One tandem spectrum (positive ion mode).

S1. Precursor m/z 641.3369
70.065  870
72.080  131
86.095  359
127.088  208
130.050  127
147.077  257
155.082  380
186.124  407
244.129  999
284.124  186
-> By mass alone: 155.082 C7H11N2O2+, 147.077 C5H11N2O3+, 130.050 C5H8NO3+, 70.065 C4H8N+. Often a marker: 70.065 (proline immonium); isomers are possible. No formula scored well. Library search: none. RT = 533 s

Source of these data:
Organism: Pseudomonas aeruginosa
Mass spectrometer: timsTOF Pro
Extract: methanol
Time: grown to OD600 about 2
Material: bacterial cell pellet
Strain: isolate Psae1439
Method: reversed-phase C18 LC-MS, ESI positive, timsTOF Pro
Medium: LB medium
Title: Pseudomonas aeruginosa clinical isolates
Tags: Pseudomonas aeruginosa
